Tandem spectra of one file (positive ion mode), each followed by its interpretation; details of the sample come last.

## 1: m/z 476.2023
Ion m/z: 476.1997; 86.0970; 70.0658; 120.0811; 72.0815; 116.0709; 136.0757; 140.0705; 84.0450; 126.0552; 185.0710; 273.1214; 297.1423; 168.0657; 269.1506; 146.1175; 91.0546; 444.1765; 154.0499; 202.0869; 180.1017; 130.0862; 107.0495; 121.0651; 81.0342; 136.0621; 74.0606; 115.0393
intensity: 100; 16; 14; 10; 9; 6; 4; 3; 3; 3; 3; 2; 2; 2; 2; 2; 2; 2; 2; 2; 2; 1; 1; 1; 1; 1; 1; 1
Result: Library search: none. No formula scored well. Precursor loses CH4O to 444.1765. Fragments with one fitting formula: 168.0657 C8H10NO3+, 154.0499 C7H8NO3+, 146.1175 C7H16NO2+, 140.0705 C7H10NO2+, 136.0757 C8H10NO+, 136.0621 C5H6N5+, 130.0862 C6H12NO2+, 126.0552 C6H8NO2+, 121.0651 C8H9O+, 120.0811 C8H10N+, 116.0709 C5H10NO2+, 115.0393 C5H7O3+, 107.0495 C7H7O+, 91.0546 C7H7+, 86.0970 C5H12N+, 84.0450 C4H6NO+, 74.0606 C3H8NO+. Often a marker: 136.0757 (tyrosine immonium), 120.0811 (phenylalanine immonium), 86.0970 (leucine or isoleucine immonium); isomers are possible. Elutes at 9.6 min.

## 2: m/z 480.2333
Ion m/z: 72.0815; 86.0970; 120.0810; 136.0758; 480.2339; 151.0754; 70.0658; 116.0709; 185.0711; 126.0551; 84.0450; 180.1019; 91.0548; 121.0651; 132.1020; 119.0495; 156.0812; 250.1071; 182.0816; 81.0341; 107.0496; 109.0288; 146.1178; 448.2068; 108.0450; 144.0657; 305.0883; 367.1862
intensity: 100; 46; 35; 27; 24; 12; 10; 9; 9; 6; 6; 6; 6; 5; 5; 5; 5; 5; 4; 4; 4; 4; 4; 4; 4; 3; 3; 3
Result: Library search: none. No formula scored well. Fragments with one fitting formula: 136.0758 C8H10NO+, 132.1020 C6H14NO2+, 126.0551 C6H8NO2+, 121.0651 C8H9O+, 120.0810 C8H10N+, 116.0709 C5H10NO2+, 91.0548 C7H7+, 86.0970 C5H12N+, 84.0450 C4H6NO+. Often a marker: 136.0758 (tyrosine immonium), 120.0810 (phenylalanine immonium), 86.0970 (leucine or isoleucine immonium); isomers are possible. Elutes at 9.6 min.

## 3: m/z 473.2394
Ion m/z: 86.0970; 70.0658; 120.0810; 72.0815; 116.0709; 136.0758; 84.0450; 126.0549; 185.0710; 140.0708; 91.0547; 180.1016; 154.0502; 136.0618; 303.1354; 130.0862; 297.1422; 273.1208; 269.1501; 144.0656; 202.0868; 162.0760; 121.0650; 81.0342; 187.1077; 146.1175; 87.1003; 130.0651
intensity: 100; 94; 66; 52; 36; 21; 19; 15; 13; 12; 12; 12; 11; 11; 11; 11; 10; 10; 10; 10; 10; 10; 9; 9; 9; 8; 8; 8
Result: Best ion formula, uncertain: C24H33N4O6+. Elutes at 9.6 min.
Peaks:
  70.0658 C4H8N+
  72.0815 C4H10N+
  81.0342 C5H5O+
  84.0450 C4H6NO+
  86.0970 C5H12N+
  91.0547 C7H7+
  116.0709 C5H10NO2+
  120.0810 C8H10N+
  121.0650 C8H9O+
  126.0549 C6H8NO2+
  130.0651 C9H8N+
  130.0862 C6H12NO2+
  136.0758 C8H10NO+
  140.0708 C7H10NO2+
  144.0656 C6H10NO3+
  146.1175 C7H16NO2+
  154.0502 C7H8NO3+
  162.0760 C6H12NO4+
  180.1016 C10H14NO2+
  185.0710 C11H9N2O+
  187.1077 C8H15N2O3+
  202.0868 C12H12NO2+
  269.1501 C13H21N2O4+
  303.1354 C16H19N2O4+ (C8H14N2O2 lost)

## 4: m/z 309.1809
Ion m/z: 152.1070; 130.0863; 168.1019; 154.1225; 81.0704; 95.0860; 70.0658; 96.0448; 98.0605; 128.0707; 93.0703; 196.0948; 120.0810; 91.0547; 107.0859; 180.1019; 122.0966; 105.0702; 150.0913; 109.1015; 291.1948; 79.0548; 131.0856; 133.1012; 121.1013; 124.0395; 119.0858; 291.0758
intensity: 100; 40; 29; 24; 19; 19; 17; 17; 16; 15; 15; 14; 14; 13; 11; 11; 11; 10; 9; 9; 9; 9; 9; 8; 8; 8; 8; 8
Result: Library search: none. Ranked ion formulas (unconfirmed): C16H25N2O4+, score 0.62. Top candidate: [M+H]+ of C16H24N2O4. If C16H25N2O4+: main product ions: 180.1019 C10H14NO2+, 168.1019 C9H14NO2+, 154.1225 C9H16NO+, 152.1070 C9H14NO+, 150.0913 C9H12NO+, 133.1012 C10H13+, 131.0856 C10H11+, 130.0863 C6H12NO2+, 128.0707 C6H10NO2+, 124.0395 C6H6NO2+, 122.0966 C8H12N+, 121.1013 C9H13+, 120.0810 C8H10N+, 119.0858 C9H11+, 109.1015 C8H13+, 107.0859 C8H11+, 105.0702 C8H9+, 98.0605 C5H8NO+, 96.0448 C5H6NO+, 95.0860 C7H11+, 93.0703 C7H9+, 91.0547 C7H7+, 81.0704 C6H9+, 79.0548 C6H7+, 70.0658 C4H8N+. Elutes at 9.6 min.

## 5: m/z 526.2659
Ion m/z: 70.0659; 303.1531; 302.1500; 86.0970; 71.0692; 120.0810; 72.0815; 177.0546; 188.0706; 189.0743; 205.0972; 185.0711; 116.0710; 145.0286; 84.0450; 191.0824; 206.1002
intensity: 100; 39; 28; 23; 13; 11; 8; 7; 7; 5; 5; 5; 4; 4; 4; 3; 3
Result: C27H36N5O6+; most likely C27H35N5O6 as [M+H]+. No structure assigned. Elutes at 9.6 min.
Peaks:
  70.0659 C4H8N+
  72.0815 C4H10N+
  86.0970 C5H12N+
  116.0710 C5H10NO2+
  120.0810 C8H10N+
  145.0286 C9H5O2+
  177.0546 C10H9O3+
  185.0711 C11H9N2O+
  188.0706 C11H10NO2+
  205.0972 C11H13N2O2+
  302.1500 C16H20N3O3+

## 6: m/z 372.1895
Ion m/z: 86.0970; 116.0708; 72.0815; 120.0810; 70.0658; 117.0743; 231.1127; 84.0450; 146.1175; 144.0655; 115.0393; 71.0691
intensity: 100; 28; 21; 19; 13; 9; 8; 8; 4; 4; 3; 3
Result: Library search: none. No formula scored well. Fragments with one fitting formula: 120.0810 C8H10N+, 116.0708 C5H10NO2+, 86.0970 C5H12N+, 84.0450 C4H6NO+. Often a marker: 120.0810 (phenylalanine immonium), 86.0970 (leucine or isoleucine immonium); isomers are possible. Elutes at 9.6 min.

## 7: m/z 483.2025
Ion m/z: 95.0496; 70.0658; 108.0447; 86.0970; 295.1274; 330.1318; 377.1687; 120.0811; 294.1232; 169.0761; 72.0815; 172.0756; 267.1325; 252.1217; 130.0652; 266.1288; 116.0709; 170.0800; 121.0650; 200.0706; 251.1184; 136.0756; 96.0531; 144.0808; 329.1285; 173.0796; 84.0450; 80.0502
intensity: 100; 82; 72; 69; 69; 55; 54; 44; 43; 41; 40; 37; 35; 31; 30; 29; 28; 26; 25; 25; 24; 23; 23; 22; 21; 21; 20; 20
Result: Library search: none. No formula scored well. Fragments with one fitting formula: 172.0756 C11H10NO+, 144.0808 C10H10N+, 136.0756 C8H10NO+, 130.0652 C9H8N+, 121.0650 C8H9O+, 120.0811 C8H10N+, 116.0709 C5H10NO2+, 108.0447 C6H6NO+, 95.0496 C6H7O+, 86.0970 C5H12N+, 84.0450 C4H6NO+. Often a marker: 136.0756 (tyrosine immonium), 130.0652 (indole methylene), 120.0811 (phenylalanine immonium); isomers are possible. Elutes at 9.7 min.

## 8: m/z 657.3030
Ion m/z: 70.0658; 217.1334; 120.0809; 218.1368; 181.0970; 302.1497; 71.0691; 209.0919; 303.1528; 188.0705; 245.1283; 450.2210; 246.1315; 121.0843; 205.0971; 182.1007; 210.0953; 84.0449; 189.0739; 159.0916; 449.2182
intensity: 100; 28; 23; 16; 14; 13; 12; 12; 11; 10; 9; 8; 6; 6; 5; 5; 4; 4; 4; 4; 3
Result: C35H41N6O7+; most likely C35H40N6O7 as [M+H]+. No structure assigned. Elutes at 9.7 min.
Peaks:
  70.0658 C4H8N+
  84.0449 C4H6NO+
  120.0809 C8H10N+
  181.0970 C9H13N2O2+
  188.0705 C11H10NO2+
  205.0971 C11H13N2O2+
  209.0919 C10H13N2O3+
  217.1334 C13H17N2O+
  245.1283 C14H17N2O2+
  302.1497 C16H20N3O3+

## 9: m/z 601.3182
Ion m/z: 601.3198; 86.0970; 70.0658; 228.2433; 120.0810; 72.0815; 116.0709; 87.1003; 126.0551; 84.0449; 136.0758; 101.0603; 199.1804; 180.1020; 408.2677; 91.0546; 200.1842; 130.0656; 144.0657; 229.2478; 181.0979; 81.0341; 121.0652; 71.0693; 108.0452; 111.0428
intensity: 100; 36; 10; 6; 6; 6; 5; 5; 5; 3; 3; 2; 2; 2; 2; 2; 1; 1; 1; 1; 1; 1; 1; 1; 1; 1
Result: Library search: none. No formula scored well. Fragments with one fitting formula: 136.0758 C8H10NO+, 126.0551 C6H8NO2+, 120.0810 C8H10N+, 116.0709 C5H10NO2+, 101.0603 C5H9O2+, 86.0970 C5H12N+, 84.0449 C4H6NO+. Often a marker: 120.0810 (phenylalanine immonium), 86.0970 (leucine or isoleucine immonium); isomers are possible. Elutes at 9.7 min.

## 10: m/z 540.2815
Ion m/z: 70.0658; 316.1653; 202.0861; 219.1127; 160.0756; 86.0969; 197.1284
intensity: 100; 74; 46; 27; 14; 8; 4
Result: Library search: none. No formula scored well. Fragments with one fitting formula: 160.0756 C10H10NO+, 86.0969 C5H12N+. Elutes at 9.7 min.

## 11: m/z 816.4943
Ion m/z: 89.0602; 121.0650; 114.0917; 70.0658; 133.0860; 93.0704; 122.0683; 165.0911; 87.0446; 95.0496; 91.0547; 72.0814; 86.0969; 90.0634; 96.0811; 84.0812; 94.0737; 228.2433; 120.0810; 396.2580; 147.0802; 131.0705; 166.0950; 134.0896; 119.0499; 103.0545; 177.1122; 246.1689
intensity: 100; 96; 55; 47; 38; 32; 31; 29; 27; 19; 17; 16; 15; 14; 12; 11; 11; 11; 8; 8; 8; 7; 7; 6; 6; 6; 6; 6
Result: Best ion formula, uncertain: C38H74NO17+. Elutes at 9.7 min.
Peaks:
  87.0446 C4H7O2+
  89.0602 C4H9O2+
  91.0547 C7H7+
  93.0704 C7H9+
  95.0496 C6H7O+
  103.0545 C8H7+
  119.0499 C8H7O+
  121.0650 C8H9O+
  131.0705 C6H11O3+
  133.0860 C6H13O3+
  147.0802 C10H11O+
  165.0911 C10H13O2+
  177.1122 C8H17O4+

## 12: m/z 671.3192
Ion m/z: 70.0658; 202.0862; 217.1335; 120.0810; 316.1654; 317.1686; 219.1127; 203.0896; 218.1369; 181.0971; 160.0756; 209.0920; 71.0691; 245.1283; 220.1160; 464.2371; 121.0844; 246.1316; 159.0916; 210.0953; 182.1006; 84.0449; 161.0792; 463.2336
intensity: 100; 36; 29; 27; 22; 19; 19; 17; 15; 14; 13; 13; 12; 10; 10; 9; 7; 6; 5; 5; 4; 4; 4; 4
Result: C36H43N6O7+; most likely C36H42N6O7 as [M+H]+. No structure assigned. Elutes at 9.8 min.
Peaks:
  70.0658 C4H8N+
  84.0449 C4H6NO+
  120.0810 C8H10N+
  159.0916 C10H11N2+
  160.0756 C10H10NO+
  181.0971 C9H13N2O2+
  202.0862 C12H12NO2+
  209.0920 C10H13N2O3+
  217.1335 C13H17N2O+
  219.1127 C12H15N2O2+
  245.1283 C14H17N2O2+
  316.1654 C17H22N3O3+

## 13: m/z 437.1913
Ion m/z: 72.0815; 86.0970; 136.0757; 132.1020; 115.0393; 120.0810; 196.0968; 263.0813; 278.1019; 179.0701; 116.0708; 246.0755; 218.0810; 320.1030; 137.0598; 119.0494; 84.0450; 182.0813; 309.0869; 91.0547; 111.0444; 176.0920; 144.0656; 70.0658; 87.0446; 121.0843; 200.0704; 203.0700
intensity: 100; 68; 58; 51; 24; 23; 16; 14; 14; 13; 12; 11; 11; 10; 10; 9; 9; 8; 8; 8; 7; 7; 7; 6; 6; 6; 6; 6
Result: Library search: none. No formula scored well. Fragments with one fitting formula: 144.0656 C6H10NO3+, 136.0757 C8H10NO+, 132.1020 C6H14NO2+, 120.0810 C8H10N+, 116.0708 C5H10NO2+, 115.0393 C5H7O3+, 111.0444 C6H7O2+, 91.0547 C7H7+, 87.0446 C4H7O2+, 86.0970 C5H12N+, 84.0450 C4H6NO+. Often a marker: 136.0757 (tyrosine immonium), 120.0810 (phenylalanine immonium), 86.0970 (leucine or isoleucine immonium); isomers are possible. Elutes at 9.8 min.

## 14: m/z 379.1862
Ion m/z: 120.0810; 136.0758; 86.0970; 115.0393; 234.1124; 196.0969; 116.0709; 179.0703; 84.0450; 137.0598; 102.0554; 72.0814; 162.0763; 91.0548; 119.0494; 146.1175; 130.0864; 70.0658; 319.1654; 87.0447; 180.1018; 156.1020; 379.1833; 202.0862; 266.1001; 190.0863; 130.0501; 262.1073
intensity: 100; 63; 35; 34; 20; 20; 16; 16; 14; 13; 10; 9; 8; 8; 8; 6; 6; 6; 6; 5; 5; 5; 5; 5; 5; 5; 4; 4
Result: Best ion formula, uncertain: C19H27N2O6+. Elutes at 9.8 min.
Peaks:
  70.0658 C4H8N+
  72.0814 C4H10N+
  84.0450 C4H6NO+
  86.0970 C5H12N+
  87.0447 C4H7O2+
  91.0548 C7H7+
  102.0554 C4H8NO2+
  115.0393 C5H7O3+
  116.0709 C5H10NO2+
  119.0494 C8H7O+
  120.0810 C8H10N+
  130.0501 C5H8NO3+
  130.0864 C6H12NO2+
  136.0758 C8H10NO+
  137.0598 C8H9O2+
  146.1175 C7H16NO2+
  156.1020 C8H14NO2+
  162.0763 C6H12NO4+
  179.0703 C10H11O3+
  180.1018 C10H14NO2+ (C9H13NO4 lost)
  190.0863 C11H12NO2+ (C8H15NO4 lost)
  196.0969 C10H14NO3+ (C9H13NO3 lost)
  202.0862 C12H12NO2+ (C7H15NO4 lost)
  234.1124 C13H16NO3+ (C6H11NO3 lost)
  262.1073 C14H16NO4+ (C5H11NO2 lost)
  319.1654 C17H23N2O4+ (C2H4O2 lost)
  379.1833 C19H27N2O6+ (precursor)

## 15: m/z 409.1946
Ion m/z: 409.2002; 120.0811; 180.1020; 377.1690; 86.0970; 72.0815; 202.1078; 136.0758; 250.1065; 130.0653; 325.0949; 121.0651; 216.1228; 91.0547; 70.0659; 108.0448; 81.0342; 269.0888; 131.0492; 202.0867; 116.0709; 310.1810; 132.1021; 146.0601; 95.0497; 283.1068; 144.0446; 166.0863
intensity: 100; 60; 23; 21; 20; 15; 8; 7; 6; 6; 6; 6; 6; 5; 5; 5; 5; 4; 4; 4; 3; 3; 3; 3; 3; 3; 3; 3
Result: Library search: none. Ranked ion formulas (unconfirmed): C18H30N2NaO7+, score 0.10. Precursor loses CH4O to 377.1690. Fragments with one fitting formula: 136.0758 C8H10NO+, 132.1021 C6H14NO2+, 130.0653 C9H8N+, 121.0651 C8H9O+, 120.0811 C8H10N+, 116.0709 C5H10NO2+, 108.0448 C6H6NO+, 91.0547 C7H7+, 86.0970 C5H12N+. Often a marker: 120.0811 (phenylalanine immonium), 86.0970 (leucine or isoleucine immonium); isomers are possible. Elutes at 9.8 min.

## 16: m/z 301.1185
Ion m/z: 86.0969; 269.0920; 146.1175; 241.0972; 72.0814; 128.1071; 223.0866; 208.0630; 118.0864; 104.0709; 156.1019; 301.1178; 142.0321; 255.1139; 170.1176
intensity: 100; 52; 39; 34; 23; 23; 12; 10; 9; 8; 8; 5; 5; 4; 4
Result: C16H17N2O4+; most likely C16H16N2O4 as [M+H]+. No structure assigned. Elutes at 9.9 min.

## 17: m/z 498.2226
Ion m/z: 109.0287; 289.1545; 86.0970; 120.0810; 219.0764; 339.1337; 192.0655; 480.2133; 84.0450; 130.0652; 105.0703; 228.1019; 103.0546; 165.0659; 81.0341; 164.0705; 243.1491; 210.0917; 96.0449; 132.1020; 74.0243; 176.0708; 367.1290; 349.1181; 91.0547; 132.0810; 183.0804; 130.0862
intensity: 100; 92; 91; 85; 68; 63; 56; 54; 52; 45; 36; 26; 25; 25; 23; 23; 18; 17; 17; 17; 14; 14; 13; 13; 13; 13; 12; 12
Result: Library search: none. Ranked ion formulas (unconfirmed): C26H32N3O7+, score 0.32. Precursor loses H2O to 480.2133. Fragments with one fitting formula: 132.1020 C6H14NO2+, 132.0810 C9H10N+, 130.0862 C6H12NO2+, 130.0652 C9H8N+, 120.0810 C8H10N+, 109.0287 C6H5O2+, 105.0703 C8H9+, 103.0546 C8H7+, 96.0449 C5H6NO+, 91.0547 C7H7+, 86.0970 C5H12N+, 84.0450 C4H6NO+, 81.0341 C5H5O+. Often a marker: 130.0652 (indole methylene), 120.0810 (phenylalanine immonium), 86.0970 (leucine or isoleucine immonium); isomers are possible. Elutes at 9.9 min.

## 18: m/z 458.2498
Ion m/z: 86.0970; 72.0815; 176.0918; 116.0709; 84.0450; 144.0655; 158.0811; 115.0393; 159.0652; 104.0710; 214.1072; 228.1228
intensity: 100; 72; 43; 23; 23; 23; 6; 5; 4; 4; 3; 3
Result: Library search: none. No formula scored well. Fragments with one fitting formula: 158.0811 C7H12NO3+, 144.0655 C6H10NO3+, 116.0709 C5H10NO2+, 115.0393 C5H7O3+, 86.0970 C5H12N+, 84.0450 C4H6NO+. Often a marker: 86.0970 (leucine or isoleucine immonium), 84.0450 (glutamate or glutamine fragment); isomers are possible. Elutes at 9.9 min.

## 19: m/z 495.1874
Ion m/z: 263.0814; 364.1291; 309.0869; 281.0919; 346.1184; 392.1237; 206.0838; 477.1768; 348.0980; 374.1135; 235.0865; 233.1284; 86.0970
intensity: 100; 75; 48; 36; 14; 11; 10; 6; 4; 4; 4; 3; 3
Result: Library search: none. Ranked ion formulas (unconfirmed): C25H27N4O7+, score 0.46. Elutes at 9.9 min.

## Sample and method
Acquired on: Q Exactive
Sample metadata: run type: medium control; extract: methanol
Study: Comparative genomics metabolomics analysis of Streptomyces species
